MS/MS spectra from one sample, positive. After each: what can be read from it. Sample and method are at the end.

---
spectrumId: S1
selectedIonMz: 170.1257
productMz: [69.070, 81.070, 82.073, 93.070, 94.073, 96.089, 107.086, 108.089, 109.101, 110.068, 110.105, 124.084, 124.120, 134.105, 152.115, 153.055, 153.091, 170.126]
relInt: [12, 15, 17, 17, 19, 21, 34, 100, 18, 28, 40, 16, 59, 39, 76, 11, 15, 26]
Ion formula C10H17O2+; adduct and structure open. What was isolated is the M+1 isotope of that ion. tR 818 s.

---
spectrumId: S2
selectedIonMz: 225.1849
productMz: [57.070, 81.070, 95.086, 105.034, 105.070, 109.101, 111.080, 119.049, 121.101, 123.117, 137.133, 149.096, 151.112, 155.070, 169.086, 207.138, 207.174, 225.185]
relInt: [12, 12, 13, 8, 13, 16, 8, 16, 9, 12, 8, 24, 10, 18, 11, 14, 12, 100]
Ion formula C14H25O2+; adduct and structure open. (p = 0.96). tR 818 s.
Fragment ions: m/z 225.185 C14H25O2+ (precursor); m/z 207.174 C14H23O+; m/z 151.112 C10H15O+; m/z 137.133 C10H17+; m/z 123.117 C9H15+; m/z 121.101 C9H13+; m/z 111.080 C7H11O+; m/z 109.101 C8H13+; m/z 105.070 C8H9+; m/z 95.086 C7H11+; m/z 81.070 C6H9+; m/z 57.070 C4H9+

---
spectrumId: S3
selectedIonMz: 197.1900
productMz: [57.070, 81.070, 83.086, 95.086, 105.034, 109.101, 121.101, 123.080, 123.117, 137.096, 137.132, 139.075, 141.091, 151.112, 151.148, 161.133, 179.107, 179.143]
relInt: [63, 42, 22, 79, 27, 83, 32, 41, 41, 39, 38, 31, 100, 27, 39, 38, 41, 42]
Likely formula C13H24O ([M+H]+, ion C13H25O+). (p = 0.91). tR 704 s.
Fragment ions: m/z 151.148 C11H19+; m/z 137.132 C10H17+; m/z 123.117 C9H15+; m/z 109.101 C8H13+; m/z 95.086 C7H11+; m/z 83.086 C6H11+; m/z 81.070 C6H9+; m/z 57.070 C4H9+

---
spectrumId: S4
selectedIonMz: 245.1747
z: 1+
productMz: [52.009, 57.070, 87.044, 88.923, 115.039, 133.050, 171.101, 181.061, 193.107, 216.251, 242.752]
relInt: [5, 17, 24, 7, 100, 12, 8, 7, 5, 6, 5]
Likely formula C13H24O4 ([M+H]+, ion C13H25O4+). (p = 0.79). tR 843 s.
Fragment ions: m/z 171.101 C9H15O3+; m/z 133.050 C5H9O4+; m/z 115.039 C5H7O3+; m/z 87.044 C4H7O2+; m/z 57.070 C4H9+

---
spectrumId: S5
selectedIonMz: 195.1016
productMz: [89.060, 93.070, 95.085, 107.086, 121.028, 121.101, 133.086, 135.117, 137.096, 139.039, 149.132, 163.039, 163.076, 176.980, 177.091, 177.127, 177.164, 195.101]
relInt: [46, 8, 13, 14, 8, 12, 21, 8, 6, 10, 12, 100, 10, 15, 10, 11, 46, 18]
Likely formula C11H14O3 ([M+H]+, ion C11H15O3+). tR 638 s.

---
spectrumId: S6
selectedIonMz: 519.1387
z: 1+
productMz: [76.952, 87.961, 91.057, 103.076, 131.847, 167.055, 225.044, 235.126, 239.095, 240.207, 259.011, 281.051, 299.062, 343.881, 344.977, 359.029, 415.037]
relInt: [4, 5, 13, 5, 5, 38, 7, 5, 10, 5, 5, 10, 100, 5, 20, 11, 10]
Reads as siloxane background ion. (p = 0.95). tR 677 s.

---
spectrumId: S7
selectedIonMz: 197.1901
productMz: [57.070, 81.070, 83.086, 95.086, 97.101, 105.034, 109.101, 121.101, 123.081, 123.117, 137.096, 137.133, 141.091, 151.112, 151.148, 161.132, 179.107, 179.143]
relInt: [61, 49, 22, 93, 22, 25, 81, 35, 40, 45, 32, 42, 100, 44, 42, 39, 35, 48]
Likely formula C13H24O ([M+H]+, ion C13H25O+). (p = 0.91). tR 659 s.
Fragment ions: m/z 151.148 C11H19+; m/z 137.133 C10H17+; m/z 123.117 C9H15+; m/z 109.101 C8H13+; m/z 97.101 C7H13+; m/z 95.086 C7H11+; m/z 83.086 C6H11+; m/z 81.070 C6H9+; m/z 57.070 C4H9+

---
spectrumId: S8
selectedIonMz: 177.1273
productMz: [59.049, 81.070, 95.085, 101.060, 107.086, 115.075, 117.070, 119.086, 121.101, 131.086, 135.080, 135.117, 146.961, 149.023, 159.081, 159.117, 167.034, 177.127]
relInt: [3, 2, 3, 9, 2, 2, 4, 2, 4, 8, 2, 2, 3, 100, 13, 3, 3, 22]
Ion formula C12H17O+; adduct and structure open. Another ion of the same compound would help confirm this. Much of the strong signal is not assigned to this ion. tR 831 s.

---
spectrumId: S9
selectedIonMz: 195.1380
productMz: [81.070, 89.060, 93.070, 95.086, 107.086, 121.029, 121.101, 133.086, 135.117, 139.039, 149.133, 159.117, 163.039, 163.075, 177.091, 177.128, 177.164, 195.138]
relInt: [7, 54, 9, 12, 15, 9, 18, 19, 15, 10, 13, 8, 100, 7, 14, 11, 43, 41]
Likely formula C12H18O2 ([M+H]+, ion C12H19O2+). tR 796 s.

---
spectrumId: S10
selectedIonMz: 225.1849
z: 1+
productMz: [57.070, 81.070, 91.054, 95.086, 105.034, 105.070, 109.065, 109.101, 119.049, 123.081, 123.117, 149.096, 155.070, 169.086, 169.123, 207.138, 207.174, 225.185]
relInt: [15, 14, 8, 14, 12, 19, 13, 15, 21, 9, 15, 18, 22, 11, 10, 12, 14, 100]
Ion formula C14H25O2+; adduct and structure open. (p = 0.96). tR 744 s.
Fragment ions: m/z 225.185 C14H25O2+ (precursor); m/z 207.174 C14H23O+; m/z 169.123 C10H17O2+; m/z 123.117 C9H15+; m/z 123.081 C8H11O+; m/z 109.101 C8H13+; m/z 109.065 C7H9O+; m/z 105.070 C8H9+; m/z 95.086 C7H11+; m/z 91.054 C7H7+; m/z 81.070 C6H9+; m/z 57.070 C4H9+

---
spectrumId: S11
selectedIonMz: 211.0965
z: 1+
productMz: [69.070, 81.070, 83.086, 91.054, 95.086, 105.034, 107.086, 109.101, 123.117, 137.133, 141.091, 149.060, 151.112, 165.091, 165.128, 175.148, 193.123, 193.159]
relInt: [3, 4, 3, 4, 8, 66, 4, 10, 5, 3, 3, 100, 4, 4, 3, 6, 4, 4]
Tentatively 2-(2-Hydroxyethoxy)ethyl benzoate, O=C(OCCOCCO)c1ccccc1 (C11H14O4, [M+H]+). (p = 0.53). tR 826 s.
Structure candidates for C11H14O4 [M+H]+, most likely first: 2-(2-Hydroxyethoxy)ethyl benzoate, O=C(OCCOCCO)c1ccccc1 0.53; something else 0.47
Fragment ions: m/z 165.091 C10H13O2+; m/z 149.060 C9H9O2+; m/z 123.117 C9H15+; m/z 109.101 C8H13+; m/z 105.034 C7H5O+; m/z 95.086 C7H11+

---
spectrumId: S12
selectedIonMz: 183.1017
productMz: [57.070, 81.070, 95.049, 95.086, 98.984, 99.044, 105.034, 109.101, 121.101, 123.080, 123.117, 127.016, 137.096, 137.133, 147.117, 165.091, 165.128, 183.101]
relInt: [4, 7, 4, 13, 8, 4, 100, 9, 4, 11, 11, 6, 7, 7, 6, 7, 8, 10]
Likely formula C10H14O3 ([M+H]+, ion C10H15O3+). (p = 0.82). tR 687 s.
Fragment ions: m/z 183.101 C10H15O3+ (precursor); m/z 165.091 C10H13O2+; m/z 137.096 C9H13O+; m/z 123.080 C8H11O+; m/z 121.101 C9H13+; m/z 109.101 C8H13+; m/z 105.034 C7H5O+; m/z 99.044 C5H7O2+; m/z 95.086 C7H11+; m/z 81.070 C6H9+

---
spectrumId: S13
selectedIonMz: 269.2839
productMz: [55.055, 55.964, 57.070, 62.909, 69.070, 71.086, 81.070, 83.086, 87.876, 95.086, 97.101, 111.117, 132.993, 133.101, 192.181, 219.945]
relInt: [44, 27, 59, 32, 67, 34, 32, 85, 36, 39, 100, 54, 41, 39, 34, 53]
A weak lead: FOH 18:1, C18H36O, [M+H]+. (p = 0.60). tR 848 s.
Fragment ions: m/z 111.117 C8H15+; m/z 97.101 C7H13+; m/z 95.086 C7H11+; m/z 83.086 C6H11+; m/z 81.070 C6H9+; m/z 71.086 C5H11+; m/z 69.070 C5H9+; m/z 57.070 C4H9+; m/z 55.055 C4H7+

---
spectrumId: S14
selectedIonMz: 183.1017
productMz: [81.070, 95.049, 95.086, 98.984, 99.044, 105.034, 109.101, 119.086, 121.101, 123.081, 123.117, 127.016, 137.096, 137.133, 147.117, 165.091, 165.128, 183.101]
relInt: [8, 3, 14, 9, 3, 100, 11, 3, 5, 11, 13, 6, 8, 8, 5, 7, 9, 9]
Likely formula C10H14O3 ([M+H]+, ion C10H15O3+). (p = 0.82). tR 731 s.
Fragment ions: m/z 183.101 C10H15O3+ (precursor); m/z 165.091 C10H13O2+; m/z 137.096 C9H13O+; m/z 123.081 C8H11O+; m/z 121.101 C9H13+; m/z 109.101 C8H13+; m/z 105.034 C7H5O+; m/z 95.086 C7H11+; m/z 81.070 C6H9+

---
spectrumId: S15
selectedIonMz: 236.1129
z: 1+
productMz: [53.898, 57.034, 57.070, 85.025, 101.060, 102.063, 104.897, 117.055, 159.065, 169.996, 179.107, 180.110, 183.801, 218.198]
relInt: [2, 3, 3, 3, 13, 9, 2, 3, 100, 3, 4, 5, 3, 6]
Likely triacetin, CC(=O)OCC(COC(C)=O)OC(C)=O (C9H14O6, [M+NH4]+). (p = 0.71). tR 779 s.
Structure candidates for C9H14O6 [M+NH4]+, most likely first: triacetin, CC(=O)OCC(COC(C)=O)OC(C)=O 0.71; 1,1-diacetyloxypropan-2-yl acetate, CC(=O)OC(C)C(OC(C)=O)OC(C)=O 0.06; something else 0.23
Fragment ions: m/z 159.065 C7H11O4+; m/z 101.060 C5H9O2+

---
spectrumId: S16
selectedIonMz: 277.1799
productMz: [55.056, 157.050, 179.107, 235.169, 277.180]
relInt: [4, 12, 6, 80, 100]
Likely formula C17H24O3 ([M+H]+, ion C17H25O3+). (p = 0.72). tR 820 s.
Structure candidates for C17H24O3 [M+H]+, most likely first: (6-tert-butyl-2,2,4-trimethyl-3H-1-benzofuran-5-yl) acetate, CC(=O)Oc1c(C(C)(C)C)cc2c(c1C)CC(C)(C)O2 0.08; CCC1(C)CCc2c(C)c(OC(C)=O)c(C)c(C)c2O1 0.04; something else 0.88
Fragment ions: m/z 277.180 C17H25O3+ (precursor); m/z 235.169 C15H23O2+; m/z 179.107 C11H15O2+

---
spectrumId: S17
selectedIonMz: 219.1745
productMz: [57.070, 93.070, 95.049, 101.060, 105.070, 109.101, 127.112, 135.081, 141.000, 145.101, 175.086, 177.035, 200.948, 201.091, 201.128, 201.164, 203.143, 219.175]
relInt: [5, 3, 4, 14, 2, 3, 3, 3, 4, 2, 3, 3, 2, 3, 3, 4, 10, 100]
Ion formula C15H23O+; adduct and structure open. (p = 0.91). tR 723 s.
Fragment ions: m/z 219.175 C15H23O+ (precursor); m/z 203.143 C14H19O+; m/z 201.164 C15H21+; m/z 145.101 C11H13+; m/z 135.081 C9H11O+; m/z 127.112 C8H15O+; m/z 109.101 C8H13+; m/z 105.070 C8H9+; m/z 95.049 C6H7O+; m/z 93.070 C7H9+; m/z 57.070 C4H9+

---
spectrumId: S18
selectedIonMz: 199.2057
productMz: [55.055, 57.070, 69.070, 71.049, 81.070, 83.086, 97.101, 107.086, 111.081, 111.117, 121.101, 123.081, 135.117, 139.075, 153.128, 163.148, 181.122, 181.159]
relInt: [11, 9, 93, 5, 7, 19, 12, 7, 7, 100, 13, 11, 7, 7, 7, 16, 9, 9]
Likely formula C13H26O ([M+H]+, ion C13H27O+). (p = 0.79). tR 852 s.
Fragment ions: m/z 111.117 C8H15+; m/z 97.101 C7H13+; m/z 83.086 C6H11+; m/z 81.070 C6H9+; m/z 71.049 C4H7O+; m/z 69.070 C5H9+; m/z 57.070 C4H9+; m/z 55.055 C4H7+

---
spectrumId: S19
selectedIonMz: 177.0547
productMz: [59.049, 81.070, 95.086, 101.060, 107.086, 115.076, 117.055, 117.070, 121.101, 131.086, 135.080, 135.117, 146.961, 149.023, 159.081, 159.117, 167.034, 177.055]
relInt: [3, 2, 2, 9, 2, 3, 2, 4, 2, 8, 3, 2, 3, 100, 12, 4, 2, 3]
Tentatively Monoethyl phthalate, CCOC(=O)c1ccccc1C(=O)O or a related isomer (C10H10O4, [M+H-H2O]+). (p = 0.61). tR 822 s.
Structure candidates for C10H10O4 [M+H-H2O]+, most likely first: Monoethyl phthalate, CCOC(=O)c1ccccc1C(=O)O 0.27; something else 0.73
Fragment ions: m/z 177.055 C10H9O3+ (precursor); m/z 149.023 C8H5O3+

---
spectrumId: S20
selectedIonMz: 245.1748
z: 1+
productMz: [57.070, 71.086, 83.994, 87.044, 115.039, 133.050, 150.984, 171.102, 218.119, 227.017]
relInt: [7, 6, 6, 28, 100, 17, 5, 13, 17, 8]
Likely formula C13H24O4 ([M+H]+, ion C13H25O4+). Class: Fatty Acyls. (p = 0.78). tR 656 s.
Fragment ions: m/z 171.102 C9H15O3+; m/z 133.050 C5H9O4+; m/z 115.039 C5H7O3+; m/z 87.044 C4H7O2+; m/z 71.086 C5H11+; m/z 57.070 C4H9+

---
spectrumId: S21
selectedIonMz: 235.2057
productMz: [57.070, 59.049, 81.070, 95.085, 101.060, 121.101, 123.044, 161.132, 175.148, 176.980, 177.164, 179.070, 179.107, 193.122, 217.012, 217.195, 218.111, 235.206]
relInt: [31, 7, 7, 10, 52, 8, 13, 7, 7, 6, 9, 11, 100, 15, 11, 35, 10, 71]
Tentative composition C16H27O+. This spectrum alone may not be enough to confirm it. tR 792 s.

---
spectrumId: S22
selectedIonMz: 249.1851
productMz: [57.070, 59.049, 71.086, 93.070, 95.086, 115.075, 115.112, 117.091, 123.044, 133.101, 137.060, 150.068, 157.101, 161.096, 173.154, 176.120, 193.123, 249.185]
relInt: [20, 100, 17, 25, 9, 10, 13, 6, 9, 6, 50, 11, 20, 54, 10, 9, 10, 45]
Likely formula C16H24O2 ([M+H]+, ion C16H25O2+). (p = 0.87). tR 784 s.
Fragment ions: m/z 249.185 C16H25O2+ (precursor); m/z 193.123 C12H17O2+; m/z 173.154 C10H21O2+; m/z 161.096 C11H13O+; m/z 150.068 C9H10O2+•; m/z 137.060 C8H9O2+; m/z 133.101 C10H13+; m/z 123.044 C7H7O2+; m/z 117.091 C6H13O2+; m/z 115.112 C7H15O+; m/z 115.075 C6H11O2+; m/z 95.086 C7H11+; m/z 93.070 C7H9+; m/z 71.086 C5H11+; m/z 59.049 C3H7O+; m/z 57.070 C4H9+

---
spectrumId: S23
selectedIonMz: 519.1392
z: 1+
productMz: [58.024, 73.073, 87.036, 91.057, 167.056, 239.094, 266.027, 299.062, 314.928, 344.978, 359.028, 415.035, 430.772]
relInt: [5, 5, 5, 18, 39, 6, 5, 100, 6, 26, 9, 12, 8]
Reads as siloxane background ion. (p = 0.95). tR 728 s.

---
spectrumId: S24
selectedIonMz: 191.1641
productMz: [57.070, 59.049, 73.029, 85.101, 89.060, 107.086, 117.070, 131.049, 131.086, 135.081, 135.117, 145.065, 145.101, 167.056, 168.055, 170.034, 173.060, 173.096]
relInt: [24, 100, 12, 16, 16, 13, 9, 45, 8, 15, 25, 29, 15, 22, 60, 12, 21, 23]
Tentative composition C10H23O3+. tR 746 s.

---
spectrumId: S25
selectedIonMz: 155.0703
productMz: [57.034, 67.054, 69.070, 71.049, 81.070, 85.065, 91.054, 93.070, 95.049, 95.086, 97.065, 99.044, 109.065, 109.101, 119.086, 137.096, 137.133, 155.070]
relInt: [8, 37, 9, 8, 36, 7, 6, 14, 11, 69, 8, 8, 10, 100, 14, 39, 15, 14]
Likely formula C8H10O3 ([M+H]+, ion C8H11O3+). (p = 0.72). tR 771 s.
Fragment ions: m/z 155.070 C8H11O3+ (precursor); m/z 109.065 C7H9O+; m/z 99.044 C5H7O2+; m/z 97.065 C6H9O+; m/z 95.049 C6H7O+; m/z 93.070 C7H9+; m/z 91.054 C7H7+; m/z 85.065 C5H9O+; m/z 81.070 C6H9+; m/z 71.049 C4H7O+; m/z 69.070 C5H9+; m/z 67.054 C5H7+; m/z 57.034 C3H5O+

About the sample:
Acquired on: Q Exactive HF
Sample metadata: run type: blank; method: positive mode LC-MS/MS, Q Exactive HF
Project: DOM Interlab-LCMS 2021 - Lab24
